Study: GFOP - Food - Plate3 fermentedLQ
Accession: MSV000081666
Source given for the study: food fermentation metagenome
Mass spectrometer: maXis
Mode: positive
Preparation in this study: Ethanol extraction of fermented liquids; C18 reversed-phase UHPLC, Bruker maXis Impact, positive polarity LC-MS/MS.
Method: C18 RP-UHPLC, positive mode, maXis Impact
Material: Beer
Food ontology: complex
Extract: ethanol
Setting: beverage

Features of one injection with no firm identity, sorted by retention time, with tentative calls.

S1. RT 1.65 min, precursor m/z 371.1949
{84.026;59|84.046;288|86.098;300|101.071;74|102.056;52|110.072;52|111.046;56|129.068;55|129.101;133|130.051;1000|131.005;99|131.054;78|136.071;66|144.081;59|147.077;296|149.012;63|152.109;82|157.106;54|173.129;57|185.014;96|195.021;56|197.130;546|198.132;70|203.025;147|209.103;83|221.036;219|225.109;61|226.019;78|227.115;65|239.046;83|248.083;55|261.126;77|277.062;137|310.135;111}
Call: Small ions: 111.046 C6H7O2+, 102.056 C4H8NO2+, 101.071 C4H9N2O+, 86.098 C5H12N+, 84.046 C4H6NO+. Often a marker: 86.098 (leucine or isoleucine immonium), 84.046 (glutamate or glutamine fragment); isomers are possible. No confident formula. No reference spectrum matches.

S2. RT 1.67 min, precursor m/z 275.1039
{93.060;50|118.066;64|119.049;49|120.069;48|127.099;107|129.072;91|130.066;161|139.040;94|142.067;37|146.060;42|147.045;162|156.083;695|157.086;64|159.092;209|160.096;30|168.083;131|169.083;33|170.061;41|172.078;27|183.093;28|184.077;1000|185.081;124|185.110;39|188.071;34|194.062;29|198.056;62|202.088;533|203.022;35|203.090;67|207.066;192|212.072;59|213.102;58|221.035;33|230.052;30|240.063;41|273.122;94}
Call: Candidate ion formulas, none certain: C14H15N2O4+ (score 0.86, explains 90%). If right, neutral C14H14N2O4, [M+H]+. Under C14H15N2O4+: fragments: 213.102 C13H13N2O+, 212.072 C13H10NO2+, 207.066 C11H11O4+, 202.088 C12H12NO2+, 198.056 C12H8NO2+, 184.077 C12H10NO+, 170.061 C11H8NO+, 168.083 C12H10N+, 159.092 C10H11N2+, 156.083 C11H10N+, 147.045 C9H7O2+, 146.060 C9H8NO+, 139.040 C7H7O3+, 130.066 C9H8N+, 129.072 C10H9+, 119.049 C8H7O+, 118.066 C8H8N+. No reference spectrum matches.

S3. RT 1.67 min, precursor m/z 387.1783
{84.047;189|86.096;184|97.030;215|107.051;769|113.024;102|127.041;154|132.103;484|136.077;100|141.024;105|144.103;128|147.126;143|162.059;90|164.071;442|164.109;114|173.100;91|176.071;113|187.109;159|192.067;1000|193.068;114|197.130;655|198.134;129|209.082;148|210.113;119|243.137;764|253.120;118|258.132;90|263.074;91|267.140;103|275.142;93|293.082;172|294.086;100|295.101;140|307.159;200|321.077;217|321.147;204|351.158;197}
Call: Neutral losses: 2 H2O to 351.158. Small ions: 147.126 C5H15N4O+, 97.030 C5H5O2+, 86.096 C5H12N+. Often a marker: 86.096 (leucine or isoleucine immonium); isomers are possible. No confident formula. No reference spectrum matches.

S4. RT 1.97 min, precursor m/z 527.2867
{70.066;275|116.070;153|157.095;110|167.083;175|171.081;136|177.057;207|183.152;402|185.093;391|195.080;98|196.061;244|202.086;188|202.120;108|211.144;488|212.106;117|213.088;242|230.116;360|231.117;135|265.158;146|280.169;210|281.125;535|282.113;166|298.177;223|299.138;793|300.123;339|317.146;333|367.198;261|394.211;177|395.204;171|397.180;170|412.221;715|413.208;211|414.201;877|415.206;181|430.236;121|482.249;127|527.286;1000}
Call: Small ions: 116.070 C5H10NO2+, 70.066 C4H8N+. Often a marker: 70.066 (proline immonium); isomers are possible. No confident formula. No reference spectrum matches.

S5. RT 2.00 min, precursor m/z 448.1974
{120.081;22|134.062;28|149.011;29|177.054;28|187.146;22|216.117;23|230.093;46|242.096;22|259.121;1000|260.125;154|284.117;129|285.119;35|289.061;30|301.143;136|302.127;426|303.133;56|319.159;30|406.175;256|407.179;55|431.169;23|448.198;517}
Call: Tentatively NC1=NC2NCC(CNc3ccc(C(=O)NC(CCC(=O)O)C(=O)O)cc3)NC2C(=O)N1 (C19H25N7O6, [M+H]+). Class: Carboxylic acids and derivatives. (p = 0.57).
Ranked candidates for C19H25N7O6 [M+H]+: NC1=NC2NCC(CNc3ccc(C(=O)NC(CCC(=O)O)C(=O)O)cc3)NC2C(=O)N1: 0.57; not listed: 0.43
Peak formulas, by exact mass: 230.093 C12H12N3O2+; 302.127 C14H16N5O3+; 406.175 C18H24N5O6+; 448.198 precursor

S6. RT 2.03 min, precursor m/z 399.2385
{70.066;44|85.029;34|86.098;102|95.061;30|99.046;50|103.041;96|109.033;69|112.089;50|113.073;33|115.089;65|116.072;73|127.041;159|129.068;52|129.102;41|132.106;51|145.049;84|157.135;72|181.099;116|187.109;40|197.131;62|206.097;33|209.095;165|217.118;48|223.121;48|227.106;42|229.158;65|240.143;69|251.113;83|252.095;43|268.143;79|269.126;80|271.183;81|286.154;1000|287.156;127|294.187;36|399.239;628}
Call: Likely formula C17H30N6O5 ([M+H]+, ion C17H31N6O5+). (p = 0.74).
Peak formulas, by exact mass: 70.066 C4H8N+; 86.098 C5H12N+; 99.046 C5H7O2+; 116.072 C5H10NO2+; 127.041 C6H7O3+; 157.135 C8H17N2O+; 181.099 C9H13N2O2+; 197.131 C10H17N2O2+; 209.095 C10H13N2O3+; 223.121 C10H15N4O2+; 227.106 C10H15N2O4+; 229.158 C11H21N2O3+; 268.143 C11H18N5O3+; 269.126 C11H17N4O4+; 286.154 C11H20N5O4+; 399.239 precursor

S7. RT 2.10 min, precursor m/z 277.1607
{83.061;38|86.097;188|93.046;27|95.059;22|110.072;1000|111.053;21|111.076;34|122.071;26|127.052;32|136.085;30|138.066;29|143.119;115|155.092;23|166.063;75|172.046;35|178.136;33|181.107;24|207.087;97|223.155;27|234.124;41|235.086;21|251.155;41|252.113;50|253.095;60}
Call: Small ions: 86.097 C5H12N+. Often a marker: 86.097 (leucine or isoleucine immonium); isomers are possible. Candidate ion formulas, none certain: C12H25N2O3S+ (score 0.20, explains 59%). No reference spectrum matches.

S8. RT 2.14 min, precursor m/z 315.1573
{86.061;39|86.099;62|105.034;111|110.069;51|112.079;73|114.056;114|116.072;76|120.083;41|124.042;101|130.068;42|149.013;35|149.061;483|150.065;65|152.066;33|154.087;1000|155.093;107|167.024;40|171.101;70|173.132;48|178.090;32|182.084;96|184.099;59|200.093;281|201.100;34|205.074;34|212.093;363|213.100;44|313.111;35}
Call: Small ions: 116.072 C5H10NO2+, 114.056 C5H8NO2+. No confident formula. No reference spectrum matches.

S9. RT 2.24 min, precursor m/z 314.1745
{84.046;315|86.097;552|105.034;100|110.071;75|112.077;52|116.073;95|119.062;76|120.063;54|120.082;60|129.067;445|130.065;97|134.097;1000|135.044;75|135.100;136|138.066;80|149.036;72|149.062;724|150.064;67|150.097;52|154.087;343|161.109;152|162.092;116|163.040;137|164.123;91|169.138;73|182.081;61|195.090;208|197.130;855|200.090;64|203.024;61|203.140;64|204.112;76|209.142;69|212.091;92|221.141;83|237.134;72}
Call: Tentative composition C14H24N3O5+. The call may need more than this one scan. (p = 0.64).
Ranked candidates for C14H23N3O5 [M+H]+: Thr-Pro-Pro, CC(O)C(N)C(=O)N1CCCC1C(=O)N1CCCC1C(=O)O: 0.39; not listed: 0.61
Peak formulas, by exact mass: 84.046 C4H6NO+; 86.097 C5H12N+; 105.034 C7H5O+; 110.071 C5H8N3+; 112.077 C6H10NO+; 119.062 C7H7N2+; 120.082 C8H10N+; 129.067 C5H9N2O2+; 130.065 C9H8N+; 134.097 C9H12N+; 138.066 C6H8N3O+; 149.036 C7H5N2O2+; 149.062 C9H9O2+; 154.087 C8H12NO2+; 161.109 C10H13N2+; 162.092 C10H12NO+; 163.040 C9H7O3+; 182.081 C9H12NO3+; 197.130 C10H17N2O2+; 203.140 C9H19N2O3+; 221.141 C10H21O5+

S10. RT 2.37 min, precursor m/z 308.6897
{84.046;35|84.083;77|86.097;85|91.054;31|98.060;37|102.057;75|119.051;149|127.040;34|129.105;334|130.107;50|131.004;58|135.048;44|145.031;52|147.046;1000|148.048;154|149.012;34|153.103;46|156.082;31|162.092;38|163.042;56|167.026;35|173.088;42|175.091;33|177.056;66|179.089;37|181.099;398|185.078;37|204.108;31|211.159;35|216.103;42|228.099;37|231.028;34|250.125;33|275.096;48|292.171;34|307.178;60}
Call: Small ions: 102.057 C4H8NO2+, 86.097 C5H12N+. No confident formula. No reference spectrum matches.

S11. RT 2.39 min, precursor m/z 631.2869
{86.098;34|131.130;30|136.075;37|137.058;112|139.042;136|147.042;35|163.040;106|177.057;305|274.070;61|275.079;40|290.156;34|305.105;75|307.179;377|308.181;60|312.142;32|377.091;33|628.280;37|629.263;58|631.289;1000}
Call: Neutral losses: C12H20O10 to 307.179. Small ions: 131.130 C5H15N4+, 86.098 C5H12N+. No confident formula. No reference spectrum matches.

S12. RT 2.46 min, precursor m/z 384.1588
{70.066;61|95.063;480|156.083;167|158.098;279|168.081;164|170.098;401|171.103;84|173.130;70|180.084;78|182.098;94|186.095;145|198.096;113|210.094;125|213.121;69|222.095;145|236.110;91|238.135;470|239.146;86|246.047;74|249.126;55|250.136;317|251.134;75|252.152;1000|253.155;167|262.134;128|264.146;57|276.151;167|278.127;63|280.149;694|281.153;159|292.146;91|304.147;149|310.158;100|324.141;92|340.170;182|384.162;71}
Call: Likely calcium adduct ion: CaC16H28N2O6+. (p = 0.57)

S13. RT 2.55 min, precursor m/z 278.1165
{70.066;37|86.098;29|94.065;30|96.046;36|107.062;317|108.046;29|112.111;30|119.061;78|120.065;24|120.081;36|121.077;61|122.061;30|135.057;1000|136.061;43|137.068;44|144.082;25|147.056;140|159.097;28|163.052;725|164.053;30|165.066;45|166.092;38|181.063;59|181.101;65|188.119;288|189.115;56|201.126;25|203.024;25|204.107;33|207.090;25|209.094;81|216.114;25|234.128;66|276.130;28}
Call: Candidate ion formulas, none certain: C11H21NO5P+ (score 0.35, explains 84%); C13H16N3O4+ (score 0.12, explains 91%). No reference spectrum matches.

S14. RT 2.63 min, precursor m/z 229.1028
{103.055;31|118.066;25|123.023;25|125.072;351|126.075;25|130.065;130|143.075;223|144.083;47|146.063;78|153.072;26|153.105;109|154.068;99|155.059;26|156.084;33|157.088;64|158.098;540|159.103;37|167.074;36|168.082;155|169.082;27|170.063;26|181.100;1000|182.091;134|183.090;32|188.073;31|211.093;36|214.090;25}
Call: [M+H]+ of C10H16N2O2S; a weak lead is cyclo(methionylpropyl), CSCCC1NC(=O)C2CCCN2C1=O or something close to it. (p = 0.60).
Ranked candidates for C10H16N2O2S [M+H]+: cyclo(methionylpropyl), CSCCC1NC(=O)C2CCCN2C1=O: 0.60; not listed: 0.40
Peak formulas, by exact mass: 125.072 C6H9N2O+; 130.065 C9H8N+; 144.083 C10H10N+; 146.063 C9H8NO+; 153.105 C8H13N2O+; 181.100 C9H13N2O2+

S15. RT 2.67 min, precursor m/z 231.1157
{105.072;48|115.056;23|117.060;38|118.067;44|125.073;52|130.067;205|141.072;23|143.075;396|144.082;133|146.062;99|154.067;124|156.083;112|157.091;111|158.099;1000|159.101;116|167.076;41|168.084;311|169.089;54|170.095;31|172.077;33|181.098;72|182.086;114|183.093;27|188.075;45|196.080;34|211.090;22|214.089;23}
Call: Likely Tetrahydroharman-3-carboxylic acid, CC1NC(C(=O)O)Cc2c1[nH]c1ccccc21 or a close isomer (C13H14N2O2, [M+H]+). Class: Harmala alkaloids. (p = 0.85).
Ranked candidates for C13H14N2O2 [M+H]+: Tetrahydroharman-3-carboxylic acid, CC1NC(C(=O)O)Cc2c1[nH]c1ccccc21: 0.43; not listed: 0.57
Peak formulas, by exact mass: 105.072 C8H9+; 118.067 C8H8N+; 125.073 C6H9N2O+; 130.067 C9H8N+; 144.082 C10H10N+; 146.062 C9H8NO+; 154.067 C11H8N+; 158.099 C11H12N+; 181.098 C9H13N2O2+
